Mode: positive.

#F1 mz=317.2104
95.0854: 0.07 [C7H11+]
105.0697: 0.06 [C8H9+]
109.1009: 0.06 [C8H13+]
131.0853: 0.06 [C10H11+]
145.1009: 0.06 [C11H13+]
157.1008: 0.06 [C12H13+]
161.0957: 0.06 [C11H13O+]
169.1008: 0.08 [C13H13+]
183.1165: 0.07 [C14H15+]
186.0545: 0.06
197.1323: 0.07 [C15H17+]
203.1427: 0.10 [C14H19O+]
211.1116: 0.06
214.0496: 0.07
228.0651: 0.10
239.1419: 0.06 [C17H19O+ loss of C3H10O2]
239.1784: 0.08 [C18H23+ loss of C2H6O3]
255.1739: 0.07 [C18H23O+ loss of C2H6O2]
256.0600: 0.07
257.1889: 0.11 [C18H25O+ loss of C2H4O2]
258.0756: 0.07
269.1896: 0.10 [C19H25O+ loss of CH4O2]
272.0799: 0.24
274.0705: 0.25
281.1895: 0.15 [C20H25O+ loss of 2 H2O]
290.0906: 0.06
299.1997: 0.37 [C20H27O2+ loss of H2O]
317.2105: 1.00 [C20H29O3+ (precursor)]
What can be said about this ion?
Likely formula C20H28O3 ([M+H]+, ion C20H29O3+). tR 4.3 min.
Candidates for C20H28O3 [M+H]+, with the chance of each: C=C1CCC=C(C)CCC2C(=CC=CC(C)(C)O)C(=O)OCC12 0.06 | Cyrneine a, CC(C)C1=C2C3=CC=C(C=O)CC(O)C3(C)CCC2(C)C(O)C1 0.05 | Sarcodonin A, CC(CO)C1=C2C3=CC=C(C=O)CC(O)C3(C)CCC2(C)CC1 0.04 | not listed 0.85

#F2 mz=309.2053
67.0543: 0.26 [C5H7+]
81.0698: 0.39 [C6H9+]
93.0698: 0.26 [C7H9+]
95.0854: 0.64 [C7H11+]
107.0854: 0.42 [C8H11+]
109.0646: 0.25 [C7H9O+]
109.1010: 0.27 [C8H13+]
119.0853: 0.27 [C9H11+]
121.1010: 0.29 [C9H13+]
123.0802: 0.94 [C8H11O+]
125.0958: 0.25 [C8H13O+]
131.0853: 0.29 [C10H11+]
133.1010: 0.30 [C10H13+]
137.0594: 0.24 [C8H9O2+]
149.0958: 0.24 [C10H13O+]
159.0802: 0.22 [C11H11O+]
161.0958: 0.25 [C11H13O+]
177.0904: 0.23 [C11H13O2+]
203.1063: 0.84
212.9714: 0.78
226.9508: 0.65
230.9820: 1.00
253.9978: 0.31
273.1846: 0.74 [C18H25O2+ loss of 2 H2O]
286.0860: 0.22
290.2114: 0.22
291.1948: 0.67 [C18H27O3+ loss of H2O]
309.2065: 0.33 [C18H29O4+ (precursor)]
Annotation?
Tentative composition C18H29O4+. tR 4.2 min.

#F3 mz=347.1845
81.0698: 0.17 [C6H9+]
95.0854: 0.08 [C7H11+]
107.0490: 0.07 [C7H7O+]
109.1010: 0.07 [C8H13+]
119.0854: 0.07 [C9H11+]
163.0724: 0.16
185.0958: 1.00 [C13H13O+]
186.0992: 0.07
201.0908: 0.10 [C13H13O2+]
207.0625: 0.16
209.0962: 0.06
215.1062: 0.08 [C14H15O2+]
225.1270: 0.08 [C16H17O+]
227.1063: 0.13 [C15H15O2+]
236.1188: 0.10
239.1429: 0.07 [C17H19O+]
251.1426: 0.92 [C18H19O+ loss of C2H8O4]
252.1461: 0.11
269.1533: 0.49 [C18H21O2+ loss of C2H6O3]
270.1570: 0.07
281.1530: 0.14 [C19H21O2+ loss of CH6O3]
290.0807: 0.25
299.1634: 0.25 [C19H23O3+ loss of CH4O2]
311.1633: 0.13 [C20H23O3+ loss of 2 H2O]
314.1379: 0.10
329.1736: 0.23 [C20H25O4+ loss of H2O]
329.2110: 0.10
347.1822: 0.49 [C20H27O5+ (precursor)]
Best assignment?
Likely formula C20H26O5 ([M+H]+, ion C20H27O5+). tR 4.3 min.

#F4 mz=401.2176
81.0708: 0.04
86.0972: 0.34 [C5H12N+]
95.0854: 0.05 [C7H11+]
132.0805: 0.09 [C9H10N+]
157.1334: 0.09 [C8H17N2O+]
189.1019: 0.33 [C11H13N2O+]
217.0969: 1.00 [C12H13N2O2+]
218.1000: 0.08
224.1385: 0.04 [C11H18N3O2+]
261.1454: 0.05
288.1338: 0.53 [C15H18N3O3+]
289.1369: 0.05
Best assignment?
[M+H]+ of C21H28N4O4; a weak lead is CC(C)CC1NC(=O)C(C)NC(=O)CNC(=O)C(=Cc2ccccc2)N(C)C1=O or something close to it. tR 4.3 min.
Candidates for C21H28N4O4 [M+H]+, with the chance of each: CC(C)CC1NC(=O)C(C)NC(=O)CNC(=O)C(=Cc2ccccc2)N(C)C1=O 0.22 | CCC(C)C1NC(=O)C(C)NC(=O)CNC(=O)C(=Cc2ccccc2)N(C)C1=O (in silico) 0.03 | not listed 0.75

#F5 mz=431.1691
71.0491: 0.04 [C4H7O+]
81.0697: 0.04 [C6H9+]
95.0490: 0.22 [C6H7O+]
95.0853: 0.03 [C7H11+]
99.0439: 0.17 [C5H7O2+]
109.0647: 0.06 [C7H9O+]
123.0438: 0.07 [C7H7O2+]
127.0750: 0.04 [C7H11O2+]
137.0595: 0.05 [C8H9O2+]
145.0647: 0.04 [C10H9O+]
165.0904: 0.04 [C10H13O2+]
171.1164: 0.03 [C13H15+]
173.0595: 0.07 [C11H9O2+]
174.0672: 0.22 [C11H10O2+•]
181.0492: 0.07 [C9H9O4+]
185.0958: 0.04 [C13H13O+]
203.1062: 0.05 [C13H15O2+]
214.1073: 0.09
231.1008: 0.04 [C14H15O3+]
251.1064: 0.04 [C17H15O2+]
259.0955: 0.04 [C15H15O4+]
285.1842: 0.11 [C19H25O2+]
303.1948: 0.14
311.1270: 0.07 [C19H19O4+]
327.1580: 0.04 [C20H23O4+]
359.1843: 0.13 [C21H27O5+ loss of C2O3]
412.2859: 0.06
431.1680: 1.00 [C23H27O8+ (precursor)]
Best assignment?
Tentative composition C23H27O8+. tR 4.3 min.

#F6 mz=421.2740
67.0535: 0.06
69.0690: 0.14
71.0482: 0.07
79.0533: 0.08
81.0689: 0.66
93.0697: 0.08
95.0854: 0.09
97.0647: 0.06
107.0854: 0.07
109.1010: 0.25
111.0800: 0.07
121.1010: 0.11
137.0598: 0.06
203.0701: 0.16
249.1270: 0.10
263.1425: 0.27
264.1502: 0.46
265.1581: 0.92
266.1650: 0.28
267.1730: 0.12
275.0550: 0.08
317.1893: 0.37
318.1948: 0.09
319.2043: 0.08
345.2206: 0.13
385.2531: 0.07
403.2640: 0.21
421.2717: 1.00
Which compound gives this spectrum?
Neutral losses: H2O to 403.2640. Fragments with one fitting formula: 137.0598 C8H9O2+, 121.1010 C9H13+, 111.0800 C7H11O+, 109.1010 C8H13+, 107.0854 C8H11+, 97.0647 C6H9O+, 95.0854 C7H11+, 93.0697 C7H9+. No formula scored well. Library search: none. tR 4.3 min.

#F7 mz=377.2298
81.0709: 0.01
95.0866: 0.01
107.0855: 0.01 [C8H11+]
121.1010: 0.01 [C9H13+]
163.0725: 0.03 [C8H12NaO2+]
177.0884: 0.03 [C9H14NaO2+]
207.0989: 0.02 [C10H16NaO3+]
295.1689: 0.01
313.1800: 0.01
340.2856: 0.01
341.1737: 0.02
342.0424: 0.01
359.1849: 0.02
359.2195: 0.21 [C20H32NaO4+ loss of H2O]
360.2228: 0.03
377.2295: 1.00 [C20H34NaO5+ (precursor)]
Which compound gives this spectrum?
Tentative composition C20H34NaO5+. tR 4.2 min.
Candidates for C20H34O5 [M+Na]+, with the chance of each: dinoprost, CCCCCC(O)C=CC1C(O)CC(O)C1CC=CCCCC(=O)O 0.10 | 6-beta-Prostaglandin I1, CCCCCC(O)C=CC1C(O)CC2OC(CCCCC(=O)O)CC21 0.03 | not listed 0.87

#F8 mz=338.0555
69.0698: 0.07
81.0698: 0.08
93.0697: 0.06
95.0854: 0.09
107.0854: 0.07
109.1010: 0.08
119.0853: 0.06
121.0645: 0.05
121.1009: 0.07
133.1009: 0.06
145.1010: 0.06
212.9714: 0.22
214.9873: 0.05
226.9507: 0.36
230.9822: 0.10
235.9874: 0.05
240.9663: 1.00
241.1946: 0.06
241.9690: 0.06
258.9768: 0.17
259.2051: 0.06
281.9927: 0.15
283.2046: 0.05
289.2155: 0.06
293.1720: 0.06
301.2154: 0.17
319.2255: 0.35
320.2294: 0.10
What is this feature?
Reads as inorganic or metal-containing ion. This scan alone may not settle the call. tR 4.3 min.

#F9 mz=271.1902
55.0545: 0.05 [C4H7+]
67.0542: 0.05 [C5H7+]
69.0699: 0.05 [C5H9+]
81.0698: 0.06 [C6H9+]
83.0854: 0.10 [C6H11+]
85.0647: 0.06 [C5H9O+]
95.0490: 0.14 [C6H7O+]
95.0854: 0.05 [C7H11+]
109.1011: 0.05 [C8H13+]
113.0595: 0.31 [C6H9O2+]
119.0853: 0.05 [C9H11+]
121.1010: 0.08 [C9H13+]
141.0544: 1.00 [C7H9O3+]
149.1323: 0.04 [C11H17+]
161.1322: 0.11 [C12H17+]
189.1635: 0.05 [C14H21+ loss of CH6O4]
207.1740: 0.04 [C14H23O+ loss of CH2O2 + H2O]
235.1689: 0.05 [C15H23O2+ loss of 2 H2O]
253.1793: 0.79 [C15H25O3+ loss of H2O]
254.1827: 0.06
Best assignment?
Likely formula C15H26O4 ([M+H]+, ion C15H27O4+). tR 4.4 min.

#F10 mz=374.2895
62.0602: 0.75 [C2H8NO+]
67.0543: 0.06 [C5H7+]
81.0698: 0.08 [C6H9+]
93.0698: 0.05 [C7H9+]
95.0854: 0.07 [C7H11+]
107.0854: 0.05 [C8H11+]
109.1011: 0.05 [C8H13+]
121.1010: 0.04 [C9H13+]
133.1009: 0.04 [C10H13+]
149.1323: 0.05 [C11H17+]
199.1324: 0.08 [C11H19O3+]
238.1799: 1.00
239.1631: 0.05
239.1833: 0.09
256.1904: 0.15 [C14H26NO3+]
273.1482: 0.06
320.2579: 0.25 [C20H34NO2+ loss of 3 H2O]
338.2683: 0.11 [C20H36NO3+ loss of 2 H2O]
357.2052: 0.05
Annotation?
Likely formula C20H39NO5 ([M+H]+, ion C20H40NO5+). Class: Organonitrogen compounds. tR 4.4 min.

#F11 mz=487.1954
81.0698: 0.07 [C6H9+]
93.0698: 0.11 [C7H9+]
95.0854: 0.12 [C7H11+]
107.0854: 0.09 [C8H11+]
109.1011: 0.07 [C8H13+]
111.0804: 0.07 [C7H11O+]
119.0854: 0.07 [C9H11+]
121.1010: 0.07 [C9H13+]
123.0803: 0.16 [C8H11O+]
125.0960: 0.13 [C8H13O+]
133.1010: 0.08 [C10H13+]
135.0804: 0.05 [C9H11O+]
137.0959: 0.05 [C9H13O+]
145.1008: 0.05 [C11H13+]
161.0595: 0.04 [C10H9O2+]
161.0958: 0.06 [C11H13O+]
163.0731: 0.06
177.0886: 0.05
219.1007: 0.08 [C13H15O3+]
231.0645: 0.08 [C13H11O4+]
274.0824: 0.04
275.0909: 1.00 [C15H15O5+]
276.0938: 0.11
390.0715: 0.07
407.1461: 0.06
425.1503: 0.06
446.1315: 0.07
487.1964: 0.11 [C26H31O9+ (precursor)]
Identity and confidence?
Tentative composition C26H31O9+. tR 4.3 min.

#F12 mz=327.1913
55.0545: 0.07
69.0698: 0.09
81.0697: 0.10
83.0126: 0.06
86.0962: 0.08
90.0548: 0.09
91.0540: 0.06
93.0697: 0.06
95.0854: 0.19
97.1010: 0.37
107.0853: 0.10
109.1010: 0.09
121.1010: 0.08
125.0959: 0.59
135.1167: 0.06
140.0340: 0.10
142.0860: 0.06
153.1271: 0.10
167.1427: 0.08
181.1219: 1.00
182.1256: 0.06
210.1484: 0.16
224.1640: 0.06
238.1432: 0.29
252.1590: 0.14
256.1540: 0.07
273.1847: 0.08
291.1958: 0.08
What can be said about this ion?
Neutral losses: C2H5NO2 to 252.1590. Fragments with one fitting formula: 167.1427 C11H19O+, 153.1271 C10H17O+, 142.0860 C7H12NO2+, 140.0340 C6H6NO3+, 135.1167 C10H15+, 125.0959 C8H13O+, 121.1010 C9H13+, 109.1010 C8H13+, 107.0853 C8H11+, 97.1010 C7H13+, 95.0854 C7H11+, 93.0697 C7H9+, 91.0540 C7H7+, 90.0548 C3H8NO2+, 86.0962 C5H12N+, 83.0126 C4H3O2+, 81.0697 C6H9+, 69.0698 C5H9+, 55.0545 C4H7+. Tentative formulas, best first: C16H27N2O5+ (93% of fragment height). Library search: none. tR 4.2 min.

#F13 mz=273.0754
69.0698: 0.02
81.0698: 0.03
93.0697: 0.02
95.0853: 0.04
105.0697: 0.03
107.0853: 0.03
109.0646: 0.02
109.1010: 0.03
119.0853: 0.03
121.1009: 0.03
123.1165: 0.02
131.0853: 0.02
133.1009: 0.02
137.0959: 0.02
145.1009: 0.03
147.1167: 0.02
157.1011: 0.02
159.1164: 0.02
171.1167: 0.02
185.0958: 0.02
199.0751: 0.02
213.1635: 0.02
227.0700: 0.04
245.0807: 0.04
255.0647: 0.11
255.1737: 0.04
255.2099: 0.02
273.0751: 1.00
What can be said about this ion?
Likely formula C15H12O5 ([M+H]+, ion C15H13O5+). tR 4.3 min.

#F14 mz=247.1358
81.0698: 0.10 [C6H9+]
83.0490: 0.07 [C5H7O+]
93.0697: 0.10 [C7H9+]
95.0854: 0.13 [C7H11+]
97.0105: 0.12 [C5H5S+]
101.0055: 0.09 [C4H5OS+]
107.0853: 0.07 [C8H11+]
115.0575: 0.06 [C6H11S+]
119.0853: 0.07 [C9H11+]
131.0853: 0.06 [C10H11+]
133.1008: 0.06 [C10H13+]
135.0440: 0.07
135.0802: 0.07 [C9H11O+]
135.1166: 0.10 [C10H15+]
139.0387: 0.22
141.0365: 0.07
145.1008: 0.06 [C11H13+]
159.1165: 0.07 [C12H15+ loss of H8O3S]
167.0887: 0.13 [C10H15S+ loss of C2H8O3]
174.0252: 0.10
183.0305: 0.28
187.1478: 0.10
201.1290: 0.06
206.0464: 0.06
229.1252: 1.00 [C12H21O2S+ loss of H2O]
229.1579: 0.09
230.1290: 0.07
247.1356: 0.41 [C12H23O3S+ (precursor)]
What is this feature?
Tentative composition C12H23O3S+. tR 4.2 min.

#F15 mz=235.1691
69.0699: 0.13 [C5H9+]
81.0698: 0.25 [C6H9+]
93.0698: 0.15 [C7H9+]
95.0490: 0.12 [C6H7O+]
95.0854: 0.21 [C7H11+]
105.0697: 0.18 [C8H9+]
107.0854: 0.24 [C8H11+]
109.1011: 0.22 [C8H13+]
119.0854: 0.27 [C9H11+]
121.1012: 0.15 [C9H13+]
133.1010: 0.25 [C10H13+]
147.1166: 0.19 [C11H15+ loss of C4H8O2]
159.1166: 0.23 [C12H15+ loss of C3H8O2]
161.0958: 0.23 [C11H13O+ loss of C4H10O]
161.1322: 0.66 [C12H17+ loss of C3H6O2]
167.0337: 0.43
175.0752: 0.31
175.1117: 0.15 [C12H15O+ loss of C3H8O]
175.1478: 0.14 [C13H19+ loss of C2H4O2]
177.1272: 0.14 [C12H17O+ loss of C3H6O]
189.0909: 0.30
189.1636: 0.23 [C14H21+ loss of CH2O2]
191.0700: 0.60
195.0285: 0.22
199.1484: 0.12 [C15H19+ loss of 2 H2O]
217.0856: 0.72
217.1583: 0.36 [C15H21O+ loss of H2O]
235.1687: 1.00 [C15H23O2+ (precursor)]
Which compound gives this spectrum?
Composition C15H23O2+; not identified further. tR 4.4 min.

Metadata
Organism: Alternaria
Mass spectrometer: Q Exactive
Preparation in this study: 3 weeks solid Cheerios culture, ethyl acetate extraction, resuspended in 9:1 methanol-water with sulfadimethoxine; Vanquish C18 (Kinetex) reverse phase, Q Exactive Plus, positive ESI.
Material: fungal culture extract
Time: 3 weeks
Extract: ethyl acetate
Method: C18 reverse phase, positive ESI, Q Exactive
Title: Chemical and Genetic Fungal Diversity
MassIVE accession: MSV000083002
